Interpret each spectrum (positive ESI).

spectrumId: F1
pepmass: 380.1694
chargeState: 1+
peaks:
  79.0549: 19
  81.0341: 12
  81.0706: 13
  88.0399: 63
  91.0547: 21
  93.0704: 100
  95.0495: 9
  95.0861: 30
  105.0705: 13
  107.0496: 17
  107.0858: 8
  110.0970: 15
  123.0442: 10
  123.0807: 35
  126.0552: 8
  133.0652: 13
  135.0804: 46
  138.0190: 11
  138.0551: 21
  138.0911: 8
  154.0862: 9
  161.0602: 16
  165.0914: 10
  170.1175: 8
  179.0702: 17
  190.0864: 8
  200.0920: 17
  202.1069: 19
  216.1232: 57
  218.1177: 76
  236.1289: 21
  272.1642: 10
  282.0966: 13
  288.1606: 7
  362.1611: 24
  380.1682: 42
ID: Neutral losses: H2O to 362.1611, C6H10O5 to 218.1177. Fragment formulas: 218.1177 C13H16NO2+, 216.1232 C10H18NO4+, 135.0804 C9H11O+, 123.0807 C8H11O+, 93.0704 C7H9+, 88.0399 C3H6NO2+. Ion C19H26NO7+, likely [M+H]+ of C19H25NO7; structure open. Retention time: 15.2 min.

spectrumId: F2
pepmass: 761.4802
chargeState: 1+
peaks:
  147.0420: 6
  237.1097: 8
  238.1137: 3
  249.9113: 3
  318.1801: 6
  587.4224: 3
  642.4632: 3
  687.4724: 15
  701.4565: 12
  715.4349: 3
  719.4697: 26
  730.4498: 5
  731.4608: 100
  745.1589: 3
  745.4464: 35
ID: The ion is C41H70NaO11+. This scan alone may not settle the call. Retention time: 15.3 min.

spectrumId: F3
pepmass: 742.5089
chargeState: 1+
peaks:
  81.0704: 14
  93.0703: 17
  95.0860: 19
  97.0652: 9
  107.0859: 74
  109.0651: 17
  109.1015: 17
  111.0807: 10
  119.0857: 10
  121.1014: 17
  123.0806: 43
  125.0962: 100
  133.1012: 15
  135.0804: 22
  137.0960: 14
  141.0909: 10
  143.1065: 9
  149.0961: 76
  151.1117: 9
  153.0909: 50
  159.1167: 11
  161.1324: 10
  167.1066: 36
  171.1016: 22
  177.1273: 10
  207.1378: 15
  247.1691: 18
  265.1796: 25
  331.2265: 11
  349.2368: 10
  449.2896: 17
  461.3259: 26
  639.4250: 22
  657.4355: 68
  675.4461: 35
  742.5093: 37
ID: Fragment formulas: 167.1066 C10H15O2+, 153.0909 C9H13O2+, 149.0961 C10H13O+, 125.0962 C8H13O+, 123.0806 C8H11O+, 107.0859 C8H11+. [M+NH4]+ of C40H68O11; best candidate, uncertain: Nigericin, COC1CC(CC2CCC(C)C(C(C)C(=O)O)O2)OC2(OC(C)(C3CCC(C)(C4OC(C5OC(O)(CO)C(C)CC5C)CC4C)O3)CC2C)C1C. Retention time: 15.3 min.
Structure candidates for C40H68O11 [M+NH4]+, most likely first: Nigericin, COC1CC(CC2CCC(C)C(C(C)C(=O)O)O2)OC2(OC(C)(C3CCC(C)(C4OC(C5OC(O)(CO)C(C)CC5C)CC4C)O3)CC2C)C1C, p=0.53; Abierixin, COC1CC(CC(O)CCC(C)C=C(C)C(=O)O)OC2(OC(C)(C3CCC(C)(C4OC(C5OC(O)(CO)C(C)CC5C)CC4C)O3)CC2C)C1C, p=0.12; CC1CC(C)C(O)(CO)OC1C1CC(C)C(C2(C)CCC(C3(C)CC(C)C4(OC(CC5CCC(C)C(C(C)C(=O)O)O5)CC(CO)C4C)O3)O2)O1, p=0.04; something else, p=0.31

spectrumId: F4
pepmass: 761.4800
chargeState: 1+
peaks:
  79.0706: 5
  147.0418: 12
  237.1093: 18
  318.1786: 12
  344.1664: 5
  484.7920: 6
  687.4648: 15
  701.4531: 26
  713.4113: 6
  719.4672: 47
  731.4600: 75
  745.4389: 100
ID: The ion is C41H70NaO11+. This scan alone may not settle the call. Retention time: 15.3 min.

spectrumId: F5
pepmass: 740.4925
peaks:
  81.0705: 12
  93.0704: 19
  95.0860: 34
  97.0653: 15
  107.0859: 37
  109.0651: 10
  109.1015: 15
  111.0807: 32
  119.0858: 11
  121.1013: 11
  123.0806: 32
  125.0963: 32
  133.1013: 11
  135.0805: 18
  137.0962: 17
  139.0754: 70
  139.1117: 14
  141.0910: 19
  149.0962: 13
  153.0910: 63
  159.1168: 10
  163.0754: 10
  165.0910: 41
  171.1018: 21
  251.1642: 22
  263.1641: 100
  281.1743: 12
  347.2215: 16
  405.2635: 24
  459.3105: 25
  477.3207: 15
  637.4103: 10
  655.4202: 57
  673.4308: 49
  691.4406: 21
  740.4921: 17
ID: Assigned ions: 263.1641 C16H23O3+, 153.0910 C9H13O2+, 139.0754 C8H11O2+. Ion C40H70NO11+, likely [M+NH4]+ of C40H66O11; structure open. Retention time: 15.3 min.

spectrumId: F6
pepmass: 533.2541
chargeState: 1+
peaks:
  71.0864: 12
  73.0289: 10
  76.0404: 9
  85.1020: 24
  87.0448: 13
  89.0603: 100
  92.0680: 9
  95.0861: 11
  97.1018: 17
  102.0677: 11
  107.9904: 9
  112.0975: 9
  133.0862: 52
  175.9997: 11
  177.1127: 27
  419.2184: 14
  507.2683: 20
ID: Small ions: 133.0862 C6H13O3+, 97.1018 C7H13+, 95.0861 C7H11+, 89.0603 C4H9O2+, 73.0289 C3H5O2+. Possible markers: 133.0862 (polyethylene glycol unit), 89.0603 (polyethylene glycol unit). Candidate ion formulas, none certain: C32H37O7+ 0.24. Retention time: 15.3 min.

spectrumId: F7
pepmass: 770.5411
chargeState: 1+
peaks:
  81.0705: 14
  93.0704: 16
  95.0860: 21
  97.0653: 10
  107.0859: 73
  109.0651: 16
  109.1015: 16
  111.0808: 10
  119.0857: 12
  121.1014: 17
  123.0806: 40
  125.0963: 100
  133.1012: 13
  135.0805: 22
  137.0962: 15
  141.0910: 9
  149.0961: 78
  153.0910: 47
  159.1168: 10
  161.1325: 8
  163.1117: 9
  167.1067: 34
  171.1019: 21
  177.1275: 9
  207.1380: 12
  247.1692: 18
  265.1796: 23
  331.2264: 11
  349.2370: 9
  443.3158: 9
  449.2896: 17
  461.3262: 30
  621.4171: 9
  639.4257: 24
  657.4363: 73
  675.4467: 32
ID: Fragments: 657.4363 C39H61O8+, 149.0961 C10H13O+, 125.0963 C8H13O+, 107.0859 C8H11+. Ion C42H76NO11+, likely [M+NH4]+ of C42H72O11; structure open. Retention time: 15.3 min.

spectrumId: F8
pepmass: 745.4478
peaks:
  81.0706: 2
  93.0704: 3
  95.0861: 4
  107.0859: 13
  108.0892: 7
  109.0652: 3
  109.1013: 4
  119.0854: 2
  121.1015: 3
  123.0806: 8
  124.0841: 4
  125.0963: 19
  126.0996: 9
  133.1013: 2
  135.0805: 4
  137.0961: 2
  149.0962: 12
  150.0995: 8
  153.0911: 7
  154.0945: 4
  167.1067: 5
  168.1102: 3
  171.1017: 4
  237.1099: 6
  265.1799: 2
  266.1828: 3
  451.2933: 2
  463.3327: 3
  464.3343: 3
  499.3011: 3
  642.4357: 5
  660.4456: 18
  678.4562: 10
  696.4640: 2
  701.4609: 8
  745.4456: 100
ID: Neutral losses: CO2 to 701.4609. Small ions: 171.1017 C9H15O3+, 149.0962 C10H13O+, 135.0805 C9H11O+, 125.0963 C8H13O+, 123.0806 C8H11O+, 109.1013 C8H13+, 107.0859 C8H11+, 95.0861 C7H11+. Retention time: 15.3 min.

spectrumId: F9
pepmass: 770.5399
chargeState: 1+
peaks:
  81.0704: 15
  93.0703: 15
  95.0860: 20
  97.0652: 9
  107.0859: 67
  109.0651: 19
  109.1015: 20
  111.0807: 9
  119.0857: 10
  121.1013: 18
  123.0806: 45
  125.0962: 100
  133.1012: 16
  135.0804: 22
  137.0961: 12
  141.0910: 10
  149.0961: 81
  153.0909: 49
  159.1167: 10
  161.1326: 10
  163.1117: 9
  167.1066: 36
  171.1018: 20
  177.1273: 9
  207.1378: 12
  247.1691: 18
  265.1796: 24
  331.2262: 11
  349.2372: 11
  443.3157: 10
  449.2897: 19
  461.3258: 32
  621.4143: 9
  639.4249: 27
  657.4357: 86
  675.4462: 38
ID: Peaks explained: 657.4357 C39H61O8+, 149.0961 C10H13O+, 125.0962 C8H13O+. Ion C42H76NO11+, likely [M+NH4]+ of C42H72O11; structure open. Retention time: 15.3 min.

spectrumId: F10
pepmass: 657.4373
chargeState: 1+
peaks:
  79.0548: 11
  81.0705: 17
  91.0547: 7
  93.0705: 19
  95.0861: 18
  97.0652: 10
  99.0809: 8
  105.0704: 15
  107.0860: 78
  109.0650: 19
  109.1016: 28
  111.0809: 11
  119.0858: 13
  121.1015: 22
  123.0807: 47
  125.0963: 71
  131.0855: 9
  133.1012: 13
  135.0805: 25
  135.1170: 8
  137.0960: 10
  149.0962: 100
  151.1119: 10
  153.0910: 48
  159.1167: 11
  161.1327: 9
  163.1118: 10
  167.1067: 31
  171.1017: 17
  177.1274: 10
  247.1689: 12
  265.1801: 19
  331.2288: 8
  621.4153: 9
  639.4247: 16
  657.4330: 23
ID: Assigned ions: 167.1067 C10H15O2+, 153.0910 C9H13O2+, 149.0962 C10H13O+, 125.0963 C8H13O+, 123.0807 C8H11O+, 107.0860 C8H11+. [M+H]+ of C39H60O8; a weak lead is C=CC=CCCC1OC2CCC3(C)OC4C(O)CC5(C)OC(CCC=C(C)C(C)=CC=O)C(C)CC5OC4CC3OC2CCC1(C)O or something close to it. Retention time: 15.4 min.
Structure candidates for C39H60O8 [M+H]+, most likely first: C=CC=CCCC1OC2CCC3(C)OC4C(O)CC5(C)OC(CCC=C(C)C(C)=CC=O)C(C)CC5OC4CC3OC2CCC1(C)O, p=0.15; C=CC=CCCC1CC(C)(O)CC2OC3CC4OC5CC(C)C(CCC=C(C)C(C)=CC=O)OC5(C)CC(O)C4OC3(C)CCC2O1, p=0.10; something else, p=0.75

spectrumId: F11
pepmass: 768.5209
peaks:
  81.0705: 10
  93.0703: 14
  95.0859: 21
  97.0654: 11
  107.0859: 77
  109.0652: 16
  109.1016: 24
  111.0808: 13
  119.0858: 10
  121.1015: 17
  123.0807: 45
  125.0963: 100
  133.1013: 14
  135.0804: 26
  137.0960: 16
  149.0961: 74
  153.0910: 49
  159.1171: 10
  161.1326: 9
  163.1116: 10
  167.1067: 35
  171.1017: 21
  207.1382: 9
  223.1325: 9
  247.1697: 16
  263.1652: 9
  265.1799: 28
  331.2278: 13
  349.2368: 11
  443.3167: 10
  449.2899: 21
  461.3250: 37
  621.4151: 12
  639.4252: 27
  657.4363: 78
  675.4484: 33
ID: Small ions: 171.1017 C9H15O3+, 149.0961 C10H13O+, 135.0804 C9H11O+, 125.0963 C8H13O+, 123.0807 C8H11O+, 109.1016 C8H13+, 107.0859 C8H11+, 95.0859 C7H11+. Retention time: 15.4 min.

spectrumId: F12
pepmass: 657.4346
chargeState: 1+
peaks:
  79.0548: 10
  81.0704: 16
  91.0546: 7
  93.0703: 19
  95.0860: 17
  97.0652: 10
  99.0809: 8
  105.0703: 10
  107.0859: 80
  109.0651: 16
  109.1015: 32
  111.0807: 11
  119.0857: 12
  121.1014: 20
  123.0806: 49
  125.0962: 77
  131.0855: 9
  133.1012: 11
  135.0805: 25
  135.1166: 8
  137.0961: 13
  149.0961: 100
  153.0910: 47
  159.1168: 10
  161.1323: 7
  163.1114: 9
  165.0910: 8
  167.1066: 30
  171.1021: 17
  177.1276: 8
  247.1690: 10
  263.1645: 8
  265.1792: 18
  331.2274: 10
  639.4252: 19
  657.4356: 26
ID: Neutral losses: H2O to 639.4252. Assigned ions: 149.0961 C10H13O+, 125.0962 C8H13O+, 107.0859 C8H11+. [M+H]+ of C39H60O8; a weak lead is C=CC=CCCC1OC2CCC3(C)OC4C(O)CC5(C)OC(CCC=C(C)C(C)=CC=O)C(C)CC5OC4CC3OC2CCC1(C)O or something close to it. Retention time: 15.4 min.
Structure candidates for C39H60O8 [M+H]+, most likely first: C=CC=CCCC1OC2CCC3(C)OC4C(O)CC5(C)OC(CCC=C(C)C(C)=CC=O)C(C)CC5OC4CC3OC2CCC1(C)O, p=0.14; C=CC=CCCC1CC(C)(O)CC2OC3CC4OC5CC(C)C(CCC=C(C)C(C)=CC=O)OC5(C)CC(O)C4OC3(C)CCC2O1, p=0.10; something else, p=0.76

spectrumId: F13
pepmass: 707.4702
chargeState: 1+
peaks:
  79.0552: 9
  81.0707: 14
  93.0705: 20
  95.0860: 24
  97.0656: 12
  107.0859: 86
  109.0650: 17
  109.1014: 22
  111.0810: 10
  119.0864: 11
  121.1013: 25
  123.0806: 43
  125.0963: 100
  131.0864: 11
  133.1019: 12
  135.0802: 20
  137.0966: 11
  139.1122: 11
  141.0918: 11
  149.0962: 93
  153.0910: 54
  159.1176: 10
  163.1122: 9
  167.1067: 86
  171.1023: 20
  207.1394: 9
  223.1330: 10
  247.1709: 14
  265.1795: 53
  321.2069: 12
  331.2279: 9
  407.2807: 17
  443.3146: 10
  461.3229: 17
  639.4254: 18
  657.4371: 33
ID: Fragment formulas: 265.1795 C16H25O3+, 167.1067 C10H15O2+, 153.0910 C9H13O2+, 149.0962 C10H13O+, 125.0963 C8H13O+, 107.0859 C8H11+. The ion is C40H67O10+. Retention time: 15.4 min.
Structure candidates, most likely first: Nigericin, COC1CC(CC2CCC(C)C(C(C)C(=O)O)O2)OC2(OC(C)(C3CCC(C)(C4OC(C5OC(O)(CO)C(C)CC5C)CC4C)O3)CC2C)C1C as [M+H-H2O]+, p=0.30; COC1CC(CC2CCC(C)C(C(C)C(=O)O)O2)OC2(OC(C)(C3CCC(C)(C4OC(C5OC(C=O)C(C)CC5C)CC4C)O3)CC2C)C1C as [M+H]+, p=0.14; Abierixin, COC1CC(CC(O)CCC(C)C=C(C)C(=O)O)OC2(OC(C)(C3CCC(C)(C4OC(C5OC(O)(CO)C(C)CC5C)CC4C)O3)CC2C)C1C as [M+H-H2O]+, p=0.05; something else, p=0.51

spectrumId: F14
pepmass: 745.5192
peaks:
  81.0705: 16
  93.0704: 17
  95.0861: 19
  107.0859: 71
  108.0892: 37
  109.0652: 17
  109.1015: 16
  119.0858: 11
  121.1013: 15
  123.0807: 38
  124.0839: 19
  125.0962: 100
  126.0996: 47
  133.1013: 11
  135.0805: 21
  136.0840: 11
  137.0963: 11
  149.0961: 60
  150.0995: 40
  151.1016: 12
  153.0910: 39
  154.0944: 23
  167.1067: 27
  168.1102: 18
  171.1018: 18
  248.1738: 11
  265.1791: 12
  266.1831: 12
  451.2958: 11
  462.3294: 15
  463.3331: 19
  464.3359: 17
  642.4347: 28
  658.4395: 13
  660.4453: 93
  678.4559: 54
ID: Ion formula probably C39H73N2O11+. This ion alone may not settle the call. Retention time: 15.4 min.

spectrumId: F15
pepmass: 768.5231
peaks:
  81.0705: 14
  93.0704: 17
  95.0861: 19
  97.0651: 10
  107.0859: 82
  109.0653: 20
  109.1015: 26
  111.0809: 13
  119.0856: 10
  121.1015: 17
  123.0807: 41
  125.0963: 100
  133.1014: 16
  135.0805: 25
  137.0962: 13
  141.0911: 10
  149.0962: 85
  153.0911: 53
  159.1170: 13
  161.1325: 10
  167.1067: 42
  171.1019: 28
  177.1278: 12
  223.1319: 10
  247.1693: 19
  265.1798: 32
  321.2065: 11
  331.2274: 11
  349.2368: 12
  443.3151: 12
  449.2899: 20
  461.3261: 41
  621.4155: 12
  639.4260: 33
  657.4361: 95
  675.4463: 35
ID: Small ions: 171.1019 C9H15O3+, 149.0962 C10H13O+, 135.0805 C9H11O+, 125.0963 C8H13O+, 123.0807 C8H11O+, 109.1015 C8H13+, 109.0653 C7H9O+, 107.0859 C8H11+. Retention time: 15.4 min.

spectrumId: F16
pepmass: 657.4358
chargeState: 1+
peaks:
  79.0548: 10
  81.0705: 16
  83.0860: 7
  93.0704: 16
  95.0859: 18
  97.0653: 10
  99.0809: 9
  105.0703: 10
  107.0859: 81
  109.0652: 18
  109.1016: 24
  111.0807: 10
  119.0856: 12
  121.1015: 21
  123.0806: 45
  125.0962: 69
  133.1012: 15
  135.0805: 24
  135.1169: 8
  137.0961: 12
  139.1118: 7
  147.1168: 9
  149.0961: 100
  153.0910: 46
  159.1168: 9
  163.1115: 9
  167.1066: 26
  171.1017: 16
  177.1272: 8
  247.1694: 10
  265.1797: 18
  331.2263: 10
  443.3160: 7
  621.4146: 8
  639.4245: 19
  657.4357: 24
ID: Ion formula probably C39H61O8+. Retention time: 15.4 min.

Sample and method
Source given for the study: Streptomyces
Instrument: Q Exactive
Extract: methanol
Title: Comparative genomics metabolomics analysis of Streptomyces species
Tags: Clavulanic acid, Streptomyces, Microbial metabolomics
